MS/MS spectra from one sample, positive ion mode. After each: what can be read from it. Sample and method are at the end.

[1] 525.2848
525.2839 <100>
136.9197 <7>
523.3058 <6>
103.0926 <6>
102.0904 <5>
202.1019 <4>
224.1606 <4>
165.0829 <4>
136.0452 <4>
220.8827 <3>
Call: Ion formula probably C22H46NaO12+. Another ion of the same compound would help confirm this. RT 6.5 min. CE 40.

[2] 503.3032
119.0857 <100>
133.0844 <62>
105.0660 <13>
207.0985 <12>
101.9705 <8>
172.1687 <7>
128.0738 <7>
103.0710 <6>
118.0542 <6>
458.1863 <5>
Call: Likely undecaethylene glycol, OCCOCCOCCOCCOCCOCCOCCOCCOCCOCCOCCO (C22H46O12, [M+H]+). Another ion of the same compound would help confirm this. Confidence 0.70. RT 6.5 min. CE 37.8.
Fragment ions: m/z 119.0857 C9H11+; m/z 133.0844 C6H13O3+

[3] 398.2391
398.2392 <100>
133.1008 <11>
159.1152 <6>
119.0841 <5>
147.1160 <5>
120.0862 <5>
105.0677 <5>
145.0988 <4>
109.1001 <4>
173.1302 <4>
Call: [M+Na]+ of C21H33N3O3; best candidate, uncertain: CC(C)(C)C(=O)Nc1cc(NC(=O)C(C)(C)C)cc(NC(=O)C(C)(C)C)c1. Likely class: Benzene and substituted derivatives. Another ion of the same compound would help confirm this. Confidence 0.61. RT 6.6 min. CE 29.4.
Fragment ions: m/z 109.1001 C8H13+; m/z 119.0841 C9H11+; m/z 133.1008 C10H13+; m/z 147.1160 C11H15+; m/z 159.1152 C12H15+; m/z 398.2392 C21H33N3NaO3+ (precursor)

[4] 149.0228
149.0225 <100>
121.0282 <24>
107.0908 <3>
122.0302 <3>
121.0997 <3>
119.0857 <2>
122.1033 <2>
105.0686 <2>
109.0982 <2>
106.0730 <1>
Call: Composition C8H5O3+; not identified further. A better scan would help confirm this. Confidence 0.97. RT 6.8 min. CE 9.
Fragment ions: m/z 121.0282 C7H5O2+ (loss of CO); m/z 149.0225 C8H5O3+ (precursor)

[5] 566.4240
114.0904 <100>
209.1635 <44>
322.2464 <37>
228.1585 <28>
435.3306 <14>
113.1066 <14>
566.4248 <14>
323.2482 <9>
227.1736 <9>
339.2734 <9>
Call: Ion formula probably C30H56N5O5+. This spectrum alone may not be enough to confirm it. Confidence 0.61. RT 6.5 min. CE 43.
Fragment ions: m/z 113.1066 C6H13N2+; m/z 114.0904 C6H12NO+; m/z 209.1635 C12H21N2O+; m/z 227.1736 C12H23N2O2+; m/z 228.1585 C12H22NO3+; m/z 322.2464 C18H32N3O2+; m/z 339.2734 C18H35N4O2+; m/z 435.3306 C24H43N4O3+; m/z 566.4248 C30H56N5O5+ (precursor)
Candidates for C30H55N5O5 [M+H]+, with the chance of each: 19% CC(C)CC1NC(=O)C(CC(C)C)NC(=O)C(CC(C)C)NC(=O)C(CC(C)C)NC(=O)C(CC(C)C)NC1=O; 8% Viscumamide, CCC(C)C1NC(=O)C(CC(C)C)NC(=O)C(C(C)CC)NC(=O)C(CC(C)C)NC(=O)C(CC(C)C)NC1=O; 4% Clavatustide C, CCC(C)C1NC(=O)C(CC(C)C)NC(=O)C(CC(C)C)NC(=O)C(CC(C)C)NC(=O)C(C(C)CC)NC1=O; 69% other

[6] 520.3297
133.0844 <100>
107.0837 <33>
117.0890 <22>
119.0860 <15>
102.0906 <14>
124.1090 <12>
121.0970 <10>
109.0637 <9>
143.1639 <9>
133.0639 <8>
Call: Likely undecaethylene glycol, OCCOCCOCCOCCOCCOCCOCCOCCOCCOCCOCCO (C22H46O12, [M+NH4]+). Confidence 0.82. RT 6.5 min. CE 39.
Fragment ions: m/z 109.0637 C7H9O+; m/z 133.0639 C9H9O+; m/z 133.0844 C6H13O3+
Candidates for C22H46O12 [M+NH4]+, with the chance of each: 82% undecaethylene glycol, OCCOCCOCCOCCOCCOCCOCCOCCOCCOCCOCCO; 18% other

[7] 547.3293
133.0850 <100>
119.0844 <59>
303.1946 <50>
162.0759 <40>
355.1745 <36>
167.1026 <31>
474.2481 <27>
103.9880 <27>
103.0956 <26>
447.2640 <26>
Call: Ion formula probably C24H51O13+. Another ion of the same compound would help confirm this. Much of the strong signal is not assigned to this ion. RT 6.8 min. CE 41.

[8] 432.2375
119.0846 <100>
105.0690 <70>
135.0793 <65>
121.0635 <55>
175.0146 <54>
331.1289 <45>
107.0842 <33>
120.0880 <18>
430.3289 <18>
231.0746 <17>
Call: Likely formula C24H30O6 ([M+NH4]+, ion C24H34NO6+). A better scan would help confirm this. Confidence 0.75. RT 6.6 min. CE 32.
Fragment ions: m/z 105.0690 C8H9+; m/z 107.0842 C8H11+; m/z 119.0846 C9H11+; m/z 121.0635 C8H9O+; m/z 135.0793 C9H11O+

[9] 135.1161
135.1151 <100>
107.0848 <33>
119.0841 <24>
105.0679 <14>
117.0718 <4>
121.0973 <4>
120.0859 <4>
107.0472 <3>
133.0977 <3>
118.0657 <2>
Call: Likely formula C10H16O ([M+H-H2O]+, ion C10H15+). A better scan would help confirm this. Confidence 0.76. RT 6.6 min. CE 8.
Fragment ions: m/z 107.0848 C8H11+ (loss of C2H4); m/z 119.0841 C9H11+ (loss of CH4); m/z 135.1151 C10H15+ (precursor)
Candidates for C10H16O [M+H-H2O]+, with the chance of each: 15% Carveol, C=C(C)C1CC=C(C)C(O)C1; 6% 1,6,6-trimethyl-2-methylidenecyclohex-3-en-1-ol, C=C1C=CCC(C)(C)C1(C)O; 79% other

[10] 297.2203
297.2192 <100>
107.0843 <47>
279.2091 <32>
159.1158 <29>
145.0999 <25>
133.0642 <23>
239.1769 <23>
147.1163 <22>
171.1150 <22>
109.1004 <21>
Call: Ion formula probably C21H29O+. Confidence 0.86. RT 6.8 min. CE 21.
Fragment ions: m/z 107.0843 C8H11+; m/z 109.1004 C8H13+; m/z 133.0642 C9H9O+; m/z 145.0999 C11H13+; m/z 147.1163 C11H15+; m/z 159.1158 C12H15+; m/z 171.1150 C13H15+; m/z 279.2091 C21H27+ (loss of H2O); m/z 297.2192 C21H29O+ (precursor)
Candidates, with the chance of each: 10% 16-Dehydropregnenolone, CC(=O)C1=CCC2C3CC=C4CC(O)CCC4(C)C3CCC12C as [M+H-H2O]+; 6% CC(=O)C1=CCC2C3CCC4=CCCCC4(C)C3=CCC12C as [M+H]+; 5% CC(=O)C1=CCC2C3=CC=C4CCCCC4(C)C3CCC12C as [M+H]+; 79% other

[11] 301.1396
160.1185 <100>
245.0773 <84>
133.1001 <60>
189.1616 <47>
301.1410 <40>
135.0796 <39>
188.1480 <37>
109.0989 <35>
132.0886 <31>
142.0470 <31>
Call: Ion formula probably C16H22NaO4+. RT 6.8 min. CE 22.

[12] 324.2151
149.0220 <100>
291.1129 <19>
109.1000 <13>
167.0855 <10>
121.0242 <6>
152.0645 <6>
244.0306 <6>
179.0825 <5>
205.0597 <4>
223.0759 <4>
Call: Tentatively Dipentyl phthalate, CCCCCOC(=O)c1ccccc1C(=O)OCCCCC or a related isomer (C18H26O4, [M+NH4]+). Likely class: Benzene and substituted derivatives. Confidence 0.56. RT 6.9 min. CE 23.
Fragment ions: m/z 109.1000 C8H13+; m/z 149.0220 C8H5O3+
Candidates for C18H26O4 [M+NH4]+, with the chance of each: 35% Dipentyl phthalate, CCCCCOC(=O)c1ccccc1C(=O)OCCCCC; 65% other

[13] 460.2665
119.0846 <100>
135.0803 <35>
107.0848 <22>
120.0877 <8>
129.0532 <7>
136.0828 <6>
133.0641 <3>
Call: Small ions: 119.0846 C9H11+, 107.0848 C8H11+. RT 6.5 min. CE 34.

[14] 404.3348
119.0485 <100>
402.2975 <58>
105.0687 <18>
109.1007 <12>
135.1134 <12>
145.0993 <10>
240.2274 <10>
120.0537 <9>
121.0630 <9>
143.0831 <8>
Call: Ion formula probably C22H46NO5+. A better scan would help confirm this. Confidence 0.72. RT 6.7 min. CE 30.
Fragment ions: m/z 105.0687 C8H9+; m/z 109.1007 C8H13+; m/z 119.0485 C8H7O+; m/z 145.0993 C11H13+

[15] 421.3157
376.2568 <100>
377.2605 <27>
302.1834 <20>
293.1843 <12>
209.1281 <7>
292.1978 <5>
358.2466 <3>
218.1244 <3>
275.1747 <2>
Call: Neutral losses: C2H7N to 376.2568. Tentative formulas, best first: C23H41N4O3+ 0.13. RT 6.6 min. CE 31.

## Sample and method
Organism: Homo sapiens
Acquired on: Agilent 6550 QTOF
This injection: material: follicular fluid; clinical group: unexplained infertility; method: RPLC positive mode; sample source: Follicular fluid; fertility status: UI
Study: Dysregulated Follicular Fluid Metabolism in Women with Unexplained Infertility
